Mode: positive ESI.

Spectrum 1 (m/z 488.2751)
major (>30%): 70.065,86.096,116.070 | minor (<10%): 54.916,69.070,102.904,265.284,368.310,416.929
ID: Likely formula C26H37N3O6 ([M+H]+, ion C26H38N3O6+). Likely class: Carboxylic acids and derivatives. It comes off at 383 s.
Ranked candidates for C26H37N3O6 [M+H]+: CCC(C)C(NC(=O)C(=O)Cc1ccccc1)C(=O)NC(C(=O)N1CCCC1C(=O)O)C(C)CC (in silico) (0.09) | CCC(C)C(NC(=O)C(CC(C)C)NC(=O)C(=O)Cc1ccccc1)C(=O)N1CCCC1C(=O)O (in silico) (0.03) | other (0.88)
Peak formulas, by exact mass: 69.070 C5H9+ | 70.065 C4H8N+ | 86.096 C5H12N+ | 116.070 C5H10NO2+

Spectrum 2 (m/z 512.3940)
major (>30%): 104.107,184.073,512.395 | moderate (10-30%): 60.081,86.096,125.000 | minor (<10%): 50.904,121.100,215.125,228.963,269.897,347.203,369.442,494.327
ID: Small ions: 104.107 C5H14NO+, 86.096 C5H12N+, 60.081 C3H10N+. Possible markers: 104.107 (choline). It comes off at 384 s.

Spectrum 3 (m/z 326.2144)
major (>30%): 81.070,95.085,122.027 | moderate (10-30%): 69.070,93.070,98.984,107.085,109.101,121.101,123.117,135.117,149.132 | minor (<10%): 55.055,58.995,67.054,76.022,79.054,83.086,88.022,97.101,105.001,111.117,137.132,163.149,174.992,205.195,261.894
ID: [M+H]+ of C18H31NO2S, probably S-farnesylcysteine, CC(C)=CCCC(C)=CCCC(C)=CCSCC(N)C(=O)O. It comes off at 385 s.
Ranked candidates for C18H31NO2S [M+H]+: S-farnesylcysteine, CC(C)=CCCC(C)=CCCC(C)=CCSCC(N)C(=O)O (0.70) | CC(C)=CCCC(C)=CCCC(C)=CCNC(CS)C(=O)O (0.08) | other (0.22)
Peak formulas, by exact mass: 67.054 C5H7+ | 69.070 C5H9+ (piece *CC=C(C)C) | 76.022 C2H6NS+ | 79.054 C6H7+ | 81.070 C6H9+ | 93.070 C7H9+ | 95.085 C7H11+ | 105.001 C3H5O2S+ | 107.085 C8H11+ | 109.101 C8H13+ | 121.101 C9H13+ | 122.027 C3H8NO2S+ | 123.117 C9H15+ (piece *C=C(C)CCC=C(C)C) | 135.117 C10H15+ | 137.132 C10H17+ (piece *CC=C(C)CCC=C(C)C) | 149.132 C11H17+ | 205.195 C15H25+ (piece *CC=C(C)CCC=C(C)CCC=C(C)C)

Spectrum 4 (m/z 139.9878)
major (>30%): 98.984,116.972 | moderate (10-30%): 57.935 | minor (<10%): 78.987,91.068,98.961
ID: Reads as inorganic or metal-containing ion. It comes off at 386 s.

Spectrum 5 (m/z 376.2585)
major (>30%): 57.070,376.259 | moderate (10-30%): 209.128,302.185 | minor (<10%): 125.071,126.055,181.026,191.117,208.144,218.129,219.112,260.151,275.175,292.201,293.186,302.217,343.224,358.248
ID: [M+H]+ of C21H33N3O3, probably CC(C)(C)C(=O)Nc1cc(NC(=O)C(C)(C)C)cc(NC(=O)C(C)(C)C)c1. It comes off at 388 s.
Ranked candidates for C21H33N3O3 [M+H]+: CC(C)(C)C(=O)Nc1cc(NC(=O)C(C)(C)C)cc(NC(=O)C(C)(C)C)c1 (0.75) | other (0.25)
Peak formulas, by exact mass: 57.070 C4H9+ (piece *C(C)(C)C) | 125.071 C6H9N2O+ | 126.055 C6H8NO2+ | 208.144 C11H18N3O+ | 209.128 C11H17N2O2+ | 218.129 C12H16N3O+ | 219.112 C12H15N2O2+ | 275.175 C16H23N2O2+ (piece *c1cc(NC(=O)C(C)(C)C)cc(NC(=O)C(C)(C)C)c1) | 292.201 C16H26N3O2+ (piece *Nc1cc(NC(=O)C(C)(C)C)cc(NC(=O)C(C)(C)C)c1) | 293.186 C16H25N2O3+ loss of C5H9N | 302.185 C17H24N3O2+ loss of C4H10O | 376.259 C21H34N3O3+ precursor

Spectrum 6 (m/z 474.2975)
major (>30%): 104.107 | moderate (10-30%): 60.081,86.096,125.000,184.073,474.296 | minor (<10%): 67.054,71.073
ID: Ion formula probably C24H45NO6P+. Likely class: Glycerophospholipids. It comes off at 392 s.
Peak formulas, by exact mass: 60.081 C3H10N+ | 86.096 C5H12N+ | 104.107 C5H14NO+ | 125.000 C2H6O4P+ | 184.073 C5H15NO4P+ | 474.296 C24H45NO6P+ precursor

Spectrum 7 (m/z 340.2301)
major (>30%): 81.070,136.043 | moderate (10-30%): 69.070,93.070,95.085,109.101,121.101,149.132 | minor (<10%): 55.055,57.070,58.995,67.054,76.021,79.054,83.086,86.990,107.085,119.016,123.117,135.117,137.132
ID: [M+H]+ of C19H33NO2S, probably S-[(2E,6E)-farnesyl]-cysteine methyl ester, COC(=O)C(N)CSCC=C(C)CCC=C(C)CCC=C(C)C. Likely class: Prenol lipids. It comes off at 393 s.
Ranked candidates for C19H33NO2S [M+H]+: S-[(2E,6E)-farnesyl]-cysteine methyl ester, COC(=O)C(N)CSCC=C(C)CCC=C(C)CCC=C(C)C (0.77) | other (0.23)
Peak formulas, by exact mass: 67.054 C5H7+ | 69.070 C5H9+ (piece *CC=C(C)C) | 76.021 C2H6NS+ | 79.054 C6H7+ | 81.070 C6H9+ | 93.070 C7H9+ | 95.085 C7H11+ | 107.085 C8H11+ | 109.101 C8H13+ | 119.016 C4H7O2S+ | 121.101 C9H13+ | 123.117 C9H15+ (piece *C=C(C)CCC=C(C)C) | 135.117 C10H15+ | 136.043 C4H10NO2S+ (piece *SCC(N)C(=O)OC) | 137.132 C10H17+ (piece *CC=C(C)CCC=C(C)C) | 149.132 C11H17+

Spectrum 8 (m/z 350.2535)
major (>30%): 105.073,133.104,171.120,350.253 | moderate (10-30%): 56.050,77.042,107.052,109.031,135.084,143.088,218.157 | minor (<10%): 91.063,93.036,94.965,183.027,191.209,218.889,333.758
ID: Ion formula probably C17H36NO6+. This ion alone may not settle the call. Some main peaks are unassigned, so the spectrum may be mixed. It comes off at 393 s.

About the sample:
Organism or sample type: Mus musculus
Mass spectrometer: Q Exactive
This injection: material: jejunum; genotype: Baat knockout; extract: 70% methanol
Project: BAAT knockout mouse metabolome
